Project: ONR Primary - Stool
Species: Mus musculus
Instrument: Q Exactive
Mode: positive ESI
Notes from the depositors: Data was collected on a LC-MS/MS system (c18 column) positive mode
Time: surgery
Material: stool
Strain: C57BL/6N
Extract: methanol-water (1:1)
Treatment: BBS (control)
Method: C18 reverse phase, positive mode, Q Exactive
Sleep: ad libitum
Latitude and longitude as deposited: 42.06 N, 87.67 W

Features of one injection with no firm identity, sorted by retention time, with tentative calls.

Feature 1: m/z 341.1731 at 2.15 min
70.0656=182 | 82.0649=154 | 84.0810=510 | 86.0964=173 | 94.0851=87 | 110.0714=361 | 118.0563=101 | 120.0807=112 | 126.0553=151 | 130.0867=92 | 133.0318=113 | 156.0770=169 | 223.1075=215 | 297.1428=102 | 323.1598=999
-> By mass alone: 156.0770 C6H10N3O2+, 130.0867 C6H12NO2+, 126.0553 C6H8NO2+, 120.0807 C8H10N+, 110.0714 C5H8N3+, 86.0964 C5H12N+, 84.0810 C5H10N+, 82.0649 C5H8N+, 70.0656 C4H8N+. Commonly read as 110.0714 (histidine immonium), 86.0964 (leucine or isoleucine immonium), 84.0810 (lysine or pipecolate immonium), though other structures fit.

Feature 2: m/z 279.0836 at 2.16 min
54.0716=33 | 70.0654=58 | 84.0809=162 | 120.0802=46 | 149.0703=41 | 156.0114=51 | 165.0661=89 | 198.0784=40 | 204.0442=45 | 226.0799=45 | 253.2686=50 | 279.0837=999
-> Formula candidates: C10H19N2O3S2+ (score 0.08, explains 61%). By mass alone: 120.0802 C8H10N+, 84.0809 C5H10N+, 70.0654 C4H8N+. Commonly read as 120.0802 (phenylalanine immonium), 84.0809 (lysine or pipecolate immonium), 70.0654 (proline immonium), though other structures fit.

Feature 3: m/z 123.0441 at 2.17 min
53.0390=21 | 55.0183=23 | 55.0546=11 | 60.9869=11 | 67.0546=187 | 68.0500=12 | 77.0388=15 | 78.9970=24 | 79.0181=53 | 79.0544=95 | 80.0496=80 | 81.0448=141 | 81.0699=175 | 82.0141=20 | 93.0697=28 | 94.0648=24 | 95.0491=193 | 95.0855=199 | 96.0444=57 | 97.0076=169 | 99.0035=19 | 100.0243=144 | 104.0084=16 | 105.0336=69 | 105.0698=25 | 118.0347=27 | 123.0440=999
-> Best ion formula, uncertain: C7H7O2+. May be an in-source fragment.

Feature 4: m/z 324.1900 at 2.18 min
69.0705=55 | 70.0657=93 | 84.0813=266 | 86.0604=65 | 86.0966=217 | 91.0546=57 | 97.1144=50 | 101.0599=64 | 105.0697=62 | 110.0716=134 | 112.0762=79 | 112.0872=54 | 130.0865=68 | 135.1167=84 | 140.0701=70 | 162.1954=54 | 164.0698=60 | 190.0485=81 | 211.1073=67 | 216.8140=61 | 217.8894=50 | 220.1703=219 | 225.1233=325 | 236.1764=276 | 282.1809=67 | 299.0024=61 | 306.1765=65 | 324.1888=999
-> C14H27N3NaO4+; most likely C14H27N3O4 as [M+Na]+. No structure assigned. This scan alone may not settle the call.
Fragment ions: 69.0705: C5H9+ | 70.0657: C4H8N+ | 84.0813: C5H10N+ | 86.0604: C4H8NO+ | 86.0966: C5H12N+ | 91.0546: C7H7+ | 101.0599: C5H9O2+ | 105.0697: C8H9+ | 110.0716: C5H8N3+ | 112.0762: C6H10NO+ | 112.0872: C5H10N3+ | 130.0865: C6H12NO2+ | 135.1167: C10H15+ | 140.0701: C7H10NO2+ | 164.0698: C9H10NO2+ | 211.1073: C10H15N2O3+ | 225.1233: C11H17N2O3+ (loss of C3H10NNaO) | 236.1764: C13H22N3O+ (loss of CH5NaO3) | 282.1809: C14H24N3O3+ (loss of H3NaO) | 324.1888: C14H27N3NaO4+ precursor

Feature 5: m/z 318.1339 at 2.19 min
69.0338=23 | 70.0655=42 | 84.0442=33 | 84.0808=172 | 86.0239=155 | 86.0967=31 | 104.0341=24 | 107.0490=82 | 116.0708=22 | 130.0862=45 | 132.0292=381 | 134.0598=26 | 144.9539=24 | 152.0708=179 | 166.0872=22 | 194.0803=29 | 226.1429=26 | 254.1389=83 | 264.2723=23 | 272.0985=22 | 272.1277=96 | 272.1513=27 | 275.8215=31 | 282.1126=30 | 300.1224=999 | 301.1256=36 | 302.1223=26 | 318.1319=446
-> Best ion formula, uncertain: C17H20NO5+. This scan alone may not settle the call.
Fragment ions: 70.0655: C4H8N+ | 84.0808: C5H10N+ | 86.0239: C3H4NO2+ | 107.0490: C7H7O+ | 130.0862: C6H12NO2+ | 132.0292: C4H6NO4+ | 152.0708: C8H10NO2+ | 272.1277: C16H18NO3+ (loss of CH2O2) | 300.1224: C17H18NO4+ (loss of H2O) | 318.1319: C17H20NO5+ precursor

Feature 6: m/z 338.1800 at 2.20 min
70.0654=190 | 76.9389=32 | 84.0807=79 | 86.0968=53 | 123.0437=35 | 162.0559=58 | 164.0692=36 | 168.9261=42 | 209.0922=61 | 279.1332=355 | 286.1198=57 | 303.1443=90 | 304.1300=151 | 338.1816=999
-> By mass alone: 123.0437 C7H7O2+, 86.0968 C5H12N+, 84.0807 C5H10N+, 70.0654 C4H8N+. Commonly read as 84.0807 (lysine or pipecolate immonium), 70.0654 (proline immonium), though other structures fit.

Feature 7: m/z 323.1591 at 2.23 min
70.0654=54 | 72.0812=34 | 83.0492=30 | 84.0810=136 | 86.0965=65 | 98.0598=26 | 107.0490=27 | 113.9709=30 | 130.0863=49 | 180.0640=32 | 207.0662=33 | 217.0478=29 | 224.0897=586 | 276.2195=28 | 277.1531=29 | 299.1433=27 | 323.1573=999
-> Best ion formula, uncertain: C14H24N2NaO5+.
Fragment ions: 70.0654: C4H8N+ | 72.0812: C4H10N+ | 83.0492: C5H7O+ | 84.0810: C5H10N+ | 86.0965: C5H12N+ | 98.0598: C5H8NO+ | 107.0490: C7H7O+ | 130.0863: C6H12NO2+ | 180.0640: C7H11NNaO3+ | 224.0897: C9H15NNaO4+ (loss of C5H9NO) | 277.1531: C13H22N2NaO3+ (loss of CH2O2) | 323.1573: C14H24N2NaO5+ precursor

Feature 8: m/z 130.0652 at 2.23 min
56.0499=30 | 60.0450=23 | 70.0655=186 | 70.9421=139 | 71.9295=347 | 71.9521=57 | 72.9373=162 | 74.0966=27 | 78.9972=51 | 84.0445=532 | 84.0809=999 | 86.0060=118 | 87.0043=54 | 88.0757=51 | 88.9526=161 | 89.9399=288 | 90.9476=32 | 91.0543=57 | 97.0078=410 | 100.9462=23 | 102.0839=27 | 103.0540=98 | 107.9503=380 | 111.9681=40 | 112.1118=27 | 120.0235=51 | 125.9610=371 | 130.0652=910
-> The ion is C9H8N+. This scan alone may not settle the call. Some main peaks are unassigned, so the spectrum may be mixed.

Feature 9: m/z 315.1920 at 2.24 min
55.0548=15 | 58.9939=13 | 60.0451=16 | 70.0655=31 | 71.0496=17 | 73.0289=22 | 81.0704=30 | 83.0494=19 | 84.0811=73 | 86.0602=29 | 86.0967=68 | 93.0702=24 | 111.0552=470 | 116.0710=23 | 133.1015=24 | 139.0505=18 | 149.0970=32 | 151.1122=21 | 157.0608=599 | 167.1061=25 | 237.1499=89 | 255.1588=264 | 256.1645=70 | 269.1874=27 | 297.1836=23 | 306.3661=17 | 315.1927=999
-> By mass alone: 157.0608 C6H9N2O3+, 111.0552 C5H7N2O+, 86.0967 C5H12N+, 84.0811 C5H10N+, 70.0655 C4H8N+.

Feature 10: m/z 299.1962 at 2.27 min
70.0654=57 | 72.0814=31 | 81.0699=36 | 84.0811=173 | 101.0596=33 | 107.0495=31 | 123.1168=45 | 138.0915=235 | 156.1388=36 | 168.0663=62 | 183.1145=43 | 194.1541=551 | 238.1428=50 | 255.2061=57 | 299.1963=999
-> Best ion formula, uncertain: C15H27N2O4+.
Fragment ions: 70.0654: C4H8N+ | 72.0814: C4H10N+ | 81.0699: C6H9+ | 84.0811: C5H10N+ | 101.0596: C5H9O2+ | 107.0495: C7H7O+ | 123.1168: C9H15+ | 138.0915: C8H12NO+ | 156.1388: C9H18NO+ | 168.0663: C8H10NO3+ | 194.1541: C12H20NO+ | 238.1428: C13H20NO3+ (loss of C2H7NO) | 255.2061: C14H27N2O2+ (loss of CO2) | 299.1963: C15H27N2O4+ precursor

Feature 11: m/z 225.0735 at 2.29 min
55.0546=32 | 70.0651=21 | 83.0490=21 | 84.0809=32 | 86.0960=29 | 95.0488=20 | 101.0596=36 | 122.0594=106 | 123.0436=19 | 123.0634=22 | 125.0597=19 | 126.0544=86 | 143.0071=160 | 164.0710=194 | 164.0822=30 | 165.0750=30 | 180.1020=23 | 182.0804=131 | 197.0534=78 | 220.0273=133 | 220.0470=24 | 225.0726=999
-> By mass alone: 125.0597 C7H9O2+, 101.0596 C5H9O2+, 95.0488 C6H7O+, 83.0490 C5H7O+, 70.0651 C4H8N+, 55.0546 C4H7+.

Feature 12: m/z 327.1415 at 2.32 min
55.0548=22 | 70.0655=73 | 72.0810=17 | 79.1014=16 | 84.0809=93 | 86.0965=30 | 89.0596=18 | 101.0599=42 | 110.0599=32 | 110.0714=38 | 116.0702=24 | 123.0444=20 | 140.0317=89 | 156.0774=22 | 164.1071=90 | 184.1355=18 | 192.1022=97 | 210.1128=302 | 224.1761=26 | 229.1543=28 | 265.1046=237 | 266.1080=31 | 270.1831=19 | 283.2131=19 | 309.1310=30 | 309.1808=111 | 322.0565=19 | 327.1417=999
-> By mass alone: 164.1071 C10H14NO+, 123.0444 C7H7O2+, 116.0702 C5H10NO2+, 110.0714 C5H8N3+, 110.0599 C6H8NO+, 101.0599 C5H9O2+, 89.0596 C4H9O2+, 86.0965 C5H12N+, 84.0809 C5H10N+, 72.0810 C4H10N+, 70.0655 C4H8N+, 55.0548 C4H7+. Commonly read as 84.0809 (lysine or pipecolate immonium), 70.0655 (proline immonium), though other structures fit.

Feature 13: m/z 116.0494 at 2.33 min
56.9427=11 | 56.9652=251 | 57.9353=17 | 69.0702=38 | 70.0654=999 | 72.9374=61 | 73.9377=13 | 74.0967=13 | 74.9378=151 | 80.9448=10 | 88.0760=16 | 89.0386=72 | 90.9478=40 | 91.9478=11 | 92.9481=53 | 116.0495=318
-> Best ion formula, uncertain: C8H6N+. May be an in-source fragment. Some main peaks are unassigned, so the spectrum may be mixed.

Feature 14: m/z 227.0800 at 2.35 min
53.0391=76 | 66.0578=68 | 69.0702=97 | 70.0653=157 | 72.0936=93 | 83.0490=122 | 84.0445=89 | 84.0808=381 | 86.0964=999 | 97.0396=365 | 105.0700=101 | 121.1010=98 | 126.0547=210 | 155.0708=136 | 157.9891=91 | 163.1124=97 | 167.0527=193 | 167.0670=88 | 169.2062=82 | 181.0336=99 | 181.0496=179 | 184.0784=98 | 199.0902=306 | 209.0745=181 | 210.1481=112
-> By mass alone: 155.0708 C8H11O3+, 126.0547 C6H8NO2+, 105.0700 C8H9+, 97.0396 C4H5N2O+, 86.0964 C5H12N+, 84.0808 C5H10N+, 84.0445 C4H6NO+, 83.0490 C5H7O+, 70.0653 C4H8N+, 69.0702 C5H9+, 53.0391 C4H5+. Commonly read as 86.0964 (leucine or isoleucine immonium), 84.0808 (lysine or pipecolate immonium), 70.0653 (proline immonium), though other structures fit.

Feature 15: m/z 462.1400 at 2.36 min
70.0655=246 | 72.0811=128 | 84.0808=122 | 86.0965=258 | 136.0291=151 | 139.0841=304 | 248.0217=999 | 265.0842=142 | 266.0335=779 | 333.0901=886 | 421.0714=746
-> By mass alone: 86.0965 C5H12N+, 84.0808 C5H10N+, 72.0811 C4H10N+, 70.0655 C4H8N+. Commonly read as 86.0965 (leucine or isoleucine immonium), 70.0655 (proline immonium), though other structures fit.

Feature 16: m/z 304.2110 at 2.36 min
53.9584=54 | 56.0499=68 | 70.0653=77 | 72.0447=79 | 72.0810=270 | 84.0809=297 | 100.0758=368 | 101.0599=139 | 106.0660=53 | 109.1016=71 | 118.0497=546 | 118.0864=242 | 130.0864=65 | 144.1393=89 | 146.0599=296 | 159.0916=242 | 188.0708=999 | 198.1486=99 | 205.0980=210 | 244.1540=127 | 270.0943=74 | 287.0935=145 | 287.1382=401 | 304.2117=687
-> By mass alone: 130.0864 C6H12NO2+, 118.0864 C5H12NO2+, 118.0497 C4H8NO3+, 109.1016 C8H13+, 101.0599 C5H9O2+, 100.0758 C5H10NO+, 84.0809 C5H10N+, 72.0810 C4H10N+, 72.0447 C3H6NO+, 70.0653 C4H8N+, 56.0499 C3H6N+. Commonly read as 84.0809 (lysine or pipecolate immonium), though other structures fit.

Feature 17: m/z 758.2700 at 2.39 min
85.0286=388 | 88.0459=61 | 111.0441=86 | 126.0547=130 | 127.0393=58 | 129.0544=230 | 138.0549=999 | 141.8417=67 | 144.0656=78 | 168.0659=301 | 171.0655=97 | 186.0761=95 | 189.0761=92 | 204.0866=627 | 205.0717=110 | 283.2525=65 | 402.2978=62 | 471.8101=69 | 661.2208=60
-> [M+H-H2O]+ of C30H49NO22; a weak lead is CC(=O)NC1C(OC2C(CO)OC(O)C(O)C2OC2OC(C)C(O)C(O)C2OC(C)=O)OC(CO)C(O)C1OC1OC(CO)C(OC(C)=O)C(O)C1O or something close to it.
Fragment ions: 85.0286: C4H5O2+ | 111.0441: C6H7O2+ | 126.0547: C6H8NO2+ | 127.0393: C6H7O3+ | 129.0544: C6H9O3+ | 138.0549: C7H8NO2+ | 144.0656: C6H10NO3+ | 168.0659: C8H10NO3+ | 171.0655: C8H11O4+ | 186.0761: C8H12NO4+ | 189.0761: C8H13O5+ | 204.0866: C8H14NO5+

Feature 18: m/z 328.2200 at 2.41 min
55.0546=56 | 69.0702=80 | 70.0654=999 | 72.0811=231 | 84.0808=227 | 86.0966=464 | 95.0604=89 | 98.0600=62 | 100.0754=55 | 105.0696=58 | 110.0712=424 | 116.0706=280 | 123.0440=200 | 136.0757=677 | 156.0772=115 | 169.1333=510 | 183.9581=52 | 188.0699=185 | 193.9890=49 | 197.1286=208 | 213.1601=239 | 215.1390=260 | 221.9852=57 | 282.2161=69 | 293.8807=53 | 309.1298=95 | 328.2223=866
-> Best ion formula, uncertain: C16H30N3O4+.
Ranked candidates for C16H29N3O4 [M+H]+: CCC(C)C(NC(=O)C1CCCN1C(=O)C(N)C(C)C)C(=O)O (0.05) | Diprotin B, CC(C)CC(NC(=O)C1CCCN1C(=O)C(N)C(C)C)C(=O)O (0.05) | Ile-Pro-Val, CCC(C)C(N)C(=O)N1CCCC1C(=O)NC(C(=O)O)C(C)C (0.05) | none of these (0.85)
Fragment ions: 55.0546: C4H7+ | 69.0702: C5H9+ | 70.0654: C4H8N+ | 72.0811: C4H10N+ | 84.0808: C5H10N+ | 86.0966: C5H12N+ | 95.0604: C5H7N2+ | 98.0600: C5H8NO+ | 100.0754: C5H10NO+ | 105.0696: C8H9+ | 110.0712: C5H8N3+ | 116.0706: C5H10NO2+ | 123.0440: C7H7O2+ | 136.0757: C8H10NO+ | 156.0772: C6H10N3O2+ | 169.1333: C9H17N2O+ | 197.1286: C10H17N2O2+ | 213.1601: C11H21N2O2+ | 215.1390: C10H19N2O3+ | 328.2223: C16H30N3O4+ precursor

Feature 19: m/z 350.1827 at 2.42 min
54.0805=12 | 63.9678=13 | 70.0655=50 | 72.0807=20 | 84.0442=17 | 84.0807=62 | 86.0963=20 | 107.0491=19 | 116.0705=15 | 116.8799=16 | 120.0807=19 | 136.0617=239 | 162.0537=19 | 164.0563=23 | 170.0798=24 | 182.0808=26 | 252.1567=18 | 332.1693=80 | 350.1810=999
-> By mass alone: 136.0617 C5H6N5+, 120.0807 C8H10N+, 116.0705 C5H10NO2+, 107.0491 C7H7O+, 86.0963 C5H12N+, 84.0807 C5H10N+, 84.0442 C4H6NO+, 72.0807 C4H10N+, 70.0655 C4H8N+. Commonly read as 136.0617 (protonated adenine), 84.0807 (lysine or pipecolate immonium), 70.0655 (proline immonium), though other structures fit.
